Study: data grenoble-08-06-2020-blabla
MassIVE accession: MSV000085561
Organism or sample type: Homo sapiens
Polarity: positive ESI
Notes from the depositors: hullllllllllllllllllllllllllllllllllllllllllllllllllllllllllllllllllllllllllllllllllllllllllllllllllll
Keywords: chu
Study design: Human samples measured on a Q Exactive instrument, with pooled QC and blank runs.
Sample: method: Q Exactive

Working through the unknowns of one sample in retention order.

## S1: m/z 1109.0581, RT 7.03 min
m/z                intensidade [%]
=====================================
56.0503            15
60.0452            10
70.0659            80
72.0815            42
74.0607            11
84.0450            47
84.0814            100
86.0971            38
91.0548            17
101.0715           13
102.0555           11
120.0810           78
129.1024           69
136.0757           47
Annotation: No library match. Formula: undetermined. By mass alone: 136.0757 C8H10NO+, 129.1024 C6H13N2O+, 120.0810 C8H10N+, 102.0555 C4H8NO2+, 101.0715 C4H9N2O+, 91.0548 C7H7+, 86.0971 C5H12N+, 84.0814 C5H10N+, 84.0450 C4H6NO+, 74.0607 C3H8NO+, 72.0815 C4H10N+, 70.0659 C4H8N+.

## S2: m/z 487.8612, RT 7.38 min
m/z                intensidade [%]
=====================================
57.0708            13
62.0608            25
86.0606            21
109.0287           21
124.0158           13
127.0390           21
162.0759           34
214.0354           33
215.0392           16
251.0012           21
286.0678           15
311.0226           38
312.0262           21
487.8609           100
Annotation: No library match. Formula: undetermined. By mass alone: 127.0390 C6H7O3+, 109.0287 C6H5O2+, 86.0606 C4H8NO+.

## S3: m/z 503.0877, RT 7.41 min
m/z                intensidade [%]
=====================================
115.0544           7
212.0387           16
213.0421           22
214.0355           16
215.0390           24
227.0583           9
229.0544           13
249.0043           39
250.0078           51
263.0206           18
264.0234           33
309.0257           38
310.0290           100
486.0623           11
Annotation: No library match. Tentative formulas, best first: C21H19N4O9S+ (97% of fragment height). Mass differences fit NH3 to 486.0623. By mass alone: 115.0544 C9H7+.

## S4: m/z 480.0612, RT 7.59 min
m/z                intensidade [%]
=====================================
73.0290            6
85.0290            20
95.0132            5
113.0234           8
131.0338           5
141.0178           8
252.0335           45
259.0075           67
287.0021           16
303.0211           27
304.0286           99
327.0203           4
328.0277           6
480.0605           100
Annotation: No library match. Formula: undetermined. By mass alone: 113.0234 C5H5O3+, 85.0290 C4H5O2+, 73.0290 C3H5O2+.

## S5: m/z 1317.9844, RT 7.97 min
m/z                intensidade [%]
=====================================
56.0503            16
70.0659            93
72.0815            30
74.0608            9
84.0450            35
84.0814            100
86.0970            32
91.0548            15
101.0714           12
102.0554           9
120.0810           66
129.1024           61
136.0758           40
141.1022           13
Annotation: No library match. Formula: undetermined. By mass alone: 141.1022 C7H13N2O+, 136.0758 C8H10NO+, 129.1024 C6H13N2O+, 120.0810 C8H10N+, 102.0554 C4H8NO2+, 101.0714 C4H9N2O+, 91.0548 C7H7+, 86.0970 C5H12N+, 84.0814 C5H10N+, 84.0450 C4H6NO+, 74.0608 C3H8NO+, 72.0815 C4H10N+, 70.0659 C4H8N+.

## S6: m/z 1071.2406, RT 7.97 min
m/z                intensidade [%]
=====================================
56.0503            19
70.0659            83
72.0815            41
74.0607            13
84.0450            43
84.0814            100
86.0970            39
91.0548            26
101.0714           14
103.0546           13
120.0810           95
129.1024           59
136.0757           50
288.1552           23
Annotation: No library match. Formula: undetermined. By mass alone: 136.0757 C8H10NO+, 129.1024 C6H13N2O+, 120.0810 C8H10N+, 103.0546 C8H7+, 101.0714 C4H9N2O+, 91.0548 C7H7+, 86.0970 C5H12N+, 84.0814 C5H10N+, 84.0450 C4H6NO+, 74.0607 C3H8NO+, 72.0815 C4H10N+, 70.0659 C4H8N+.

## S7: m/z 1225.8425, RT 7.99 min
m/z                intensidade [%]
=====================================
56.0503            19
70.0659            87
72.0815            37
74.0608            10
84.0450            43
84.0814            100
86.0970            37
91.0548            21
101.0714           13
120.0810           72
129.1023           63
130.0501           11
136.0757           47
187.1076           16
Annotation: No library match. Formula: undetermined. By mass alone: 136.0757 C8H10NO+, 130.0501 C5H8NO3+, 129.1023 C6H13N2O+, 120.0810 C8H10N+, 101.0714 C4H9N2O+, 91.0548 C7H7+, 86.0970 C5H12N+, 84.0814 C5H10N+, 84.0450 C4H6NO+, 74.0608 C3H8NO+, 72.0815 C4H10N+, 70.0659 C4H8N+.

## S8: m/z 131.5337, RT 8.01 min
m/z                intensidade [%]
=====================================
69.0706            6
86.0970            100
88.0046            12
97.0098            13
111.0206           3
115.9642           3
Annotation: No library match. Formula: undetermined.

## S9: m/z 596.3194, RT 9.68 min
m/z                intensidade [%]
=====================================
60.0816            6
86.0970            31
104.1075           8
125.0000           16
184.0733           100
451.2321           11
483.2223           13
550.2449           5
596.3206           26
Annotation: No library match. Tentative formulas, best first: C32H47NNaO8+ (73% of fragment height). By mass alone: 104.1075 C5H14NO+, 86.0970 C5H12N+.

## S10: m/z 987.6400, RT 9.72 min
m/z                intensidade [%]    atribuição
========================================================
60.0816            15                 C3H10N+
71.0737            5
86.0970            37                 C5H12N+
104.1074           86                 C5H14NO+
124.9999           16                 C2H6O4P+
184.0733           100                C5H15NO4P+
476.3114           4
494.3209           4
987.6405           82                 precursor
Annotation: Best ion formula, uncertain: C48H97N2O14P2+. Class: Glycerophospholipids. Confidence 0.88.

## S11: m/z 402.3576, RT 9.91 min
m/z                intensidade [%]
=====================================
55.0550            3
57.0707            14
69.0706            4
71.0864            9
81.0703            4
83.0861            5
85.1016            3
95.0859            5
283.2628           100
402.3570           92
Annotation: Ion formula C23H48NO4+; adduct and structure open.

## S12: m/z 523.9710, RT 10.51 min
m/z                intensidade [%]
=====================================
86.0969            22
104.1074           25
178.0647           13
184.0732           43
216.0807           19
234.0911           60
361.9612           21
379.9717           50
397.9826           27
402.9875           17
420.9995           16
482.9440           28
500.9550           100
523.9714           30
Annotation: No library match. Formula: undetermined. By mass alone: 104.1074 C5H14NO+, 86.0969 C5H12N+.

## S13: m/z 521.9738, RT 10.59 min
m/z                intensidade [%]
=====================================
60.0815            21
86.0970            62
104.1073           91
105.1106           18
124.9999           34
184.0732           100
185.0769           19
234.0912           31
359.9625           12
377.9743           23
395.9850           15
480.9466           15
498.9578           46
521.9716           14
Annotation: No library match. Formula: undetermined. By mass alone: 104.1073 C5H14NO+, 86.0970 C5H12N+, 60.0815 C3H10N+.

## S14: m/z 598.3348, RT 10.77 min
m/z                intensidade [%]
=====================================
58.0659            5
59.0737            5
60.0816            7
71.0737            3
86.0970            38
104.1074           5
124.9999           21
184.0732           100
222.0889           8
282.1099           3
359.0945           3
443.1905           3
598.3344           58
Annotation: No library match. Tentative formulas, best first: C27H53NO11P+ (74% of fragment height); C32H49NNaO8+ (76% of fragment height). If right, neutral C27H52NO11P, [M+H]+. If C27H53NO11P+: main product ions: 222.0889 C8H17NO4P+, 184.0732 C5H15NO4P+, 124.9999 C2H6O4P+, 104.1074 C5H14NO+, 86.0970 C5H12N+, 60.0816 C3H10N+, 58.0659 C3H8N+.

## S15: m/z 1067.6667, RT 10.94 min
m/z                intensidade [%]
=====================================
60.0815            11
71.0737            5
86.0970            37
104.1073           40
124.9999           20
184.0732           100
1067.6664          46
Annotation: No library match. Formula: undetermined. By mass alone: 104.1073 C5H14NO+, 86.0970 C5H12N+, 60.0815 C3H10N+.

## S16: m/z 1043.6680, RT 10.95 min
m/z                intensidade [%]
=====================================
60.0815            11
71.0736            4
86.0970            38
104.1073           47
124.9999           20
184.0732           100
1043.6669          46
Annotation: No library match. Formula: undetermined. By mass alone: 104.1073 C5H14NO+, 86.0970 C5H12N+, 60.0815 C3H10N+.

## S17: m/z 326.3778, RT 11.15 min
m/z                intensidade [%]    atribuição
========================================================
53.0394            3
57.0707            6                  C4H9+
58.0660            3                  C3H8N+
71.0861            2                  C5H11+
95.0496            1
152.0620           5
153.0697           4
184.2057           1                  C12H26N+ (loss of C10H22)
186.2215           12                 C12H28N+ (loss of C10H20)
215.0253           1
228.0928           1
233.0359           6
251.0461           4
326.3777           100                precursor
Annotation: [M]+ of C22H48N; a weak lead is Didecyl-dimethylammonium, CCCCCCCCCC[N+](C)(C)CCCCCCCCCC or something close to it. Confidence 0.68.
Candidates for C22H48N [M]+, with the chance of each: Didecyl-dimethylammonium, CCCCCCCCCC[N+](C)(C)CCCCCCCCCC (0.68) | not listed (0.32)

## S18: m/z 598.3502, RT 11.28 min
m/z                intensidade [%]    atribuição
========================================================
60.0816            8                  C3H10N+
71.0737            4
86.0970            41                 C5H12N+
104.1074           5                  C5H14NO+
125.0000           26                 C2H6O4P+
184.0733           100                C5H15NO4P+
598.3498           70                 precursor
Annotation: Best ion formula, uncertain: C31H53NO8P+. Class: Glycerophospholipids. Confidence 0.75.

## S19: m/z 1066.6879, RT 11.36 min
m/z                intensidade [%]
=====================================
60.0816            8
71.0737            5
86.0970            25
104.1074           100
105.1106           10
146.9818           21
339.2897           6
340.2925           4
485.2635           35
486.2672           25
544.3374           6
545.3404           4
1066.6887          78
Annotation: Ion formula C52H104N2NaO14P2+; adduct and structure open. What was isolated is the M+1 isotope of that ion. Confidence 0.97.

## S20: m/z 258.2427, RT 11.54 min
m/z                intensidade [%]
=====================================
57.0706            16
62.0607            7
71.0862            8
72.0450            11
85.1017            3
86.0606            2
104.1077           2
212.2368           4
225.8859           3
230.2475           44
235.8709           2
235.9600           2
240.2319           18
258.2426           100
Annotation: Ion C15H32NO2+, likely [M+H]+ of C15H31NO2; structure open.

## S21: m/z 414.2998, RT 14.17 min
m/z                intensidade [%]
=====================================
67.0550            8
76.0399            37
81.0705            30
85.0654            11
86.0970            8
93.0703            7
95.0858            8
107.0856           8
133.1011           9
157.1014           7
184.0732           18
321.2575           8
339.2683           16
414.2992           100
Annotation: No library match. Formula: undetermined. Mass differences fit C2H5NO2 to 339.2683. By mass alone: 157.1014 C12H13+, 133.1011 C10H13+, 107.0856 C8H11+, 95.0858 C7H11+, 93.0703 C7H9+, 86.0970 C5H12N+, 85.0654 C5H9O+, 81.0705 C6H9+, 76.0399 C2H6NO2+, 67.0550 C5H7+.

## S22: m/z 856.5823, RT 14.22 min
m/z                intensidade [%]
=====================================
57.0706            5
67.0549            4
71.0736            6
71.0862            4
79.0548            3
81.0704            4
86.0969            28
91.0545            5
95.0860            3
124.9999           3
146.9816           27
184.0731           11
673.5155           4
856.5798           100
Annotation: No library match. Formula: undetermined. By mass alone: 95.0860 C7H11+, 91.0545 C7H7+, 86.0969 C5H12N+, 81.0704 C6H9+, 79.0548 C6H7+, 71.0862 C5H11+, 67.0549 C5H7+, 57.0706 C4H9+.

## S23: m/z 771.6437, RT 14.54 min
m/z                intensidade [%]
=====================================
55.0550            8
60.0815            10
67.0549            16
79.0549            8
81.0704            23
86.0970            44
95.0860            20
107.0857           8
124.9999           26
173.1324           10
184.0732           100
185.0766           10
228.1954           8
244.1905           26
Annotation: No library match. Formula: undetermined. By mass alone: 107.0857 C8H11+, 95.0860 C7H11+, 86.0970 C5H12N+, 81.0704 C6H9+, 79.0549 C6H7+, 67.0549 C5H7+, 60.0815 C3H10N+.

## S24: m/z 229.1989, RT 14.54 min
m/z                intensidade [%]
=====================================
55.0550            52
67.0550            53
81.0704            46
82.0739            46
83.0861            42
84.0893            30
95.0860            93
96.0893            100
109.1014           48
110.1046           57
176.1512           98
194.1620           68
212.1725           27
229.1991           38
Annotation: Ion formula C13H26NO2+; adduct and structure open. What was isolated is the M+1 isotope of that ion.

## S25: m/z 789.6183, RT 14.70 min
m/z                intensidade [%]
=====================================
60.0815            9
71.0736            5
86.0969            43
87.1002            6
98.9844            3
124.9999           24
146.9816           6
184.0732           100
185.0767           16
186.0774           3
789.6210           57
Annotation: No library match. Formula: undetermined. By mass alone: 86.0969 C5H12N+, 60.0815 C3H10N+.

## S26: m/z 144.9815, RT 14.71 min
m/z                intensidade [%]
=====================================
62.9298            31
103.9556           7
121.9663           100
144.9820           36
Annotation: Reads as inorganic or metal-containing ion. Confidence 0.80.

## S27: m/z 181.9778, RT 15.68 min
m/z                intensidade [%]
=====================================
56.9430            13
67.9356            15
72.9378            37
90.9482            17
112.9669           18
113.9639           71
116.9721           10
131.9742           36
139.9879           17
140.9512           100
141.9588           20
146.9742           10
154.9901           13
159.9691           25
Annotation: Reads as inorganic or metal-containing ion. Confidence 0.80.
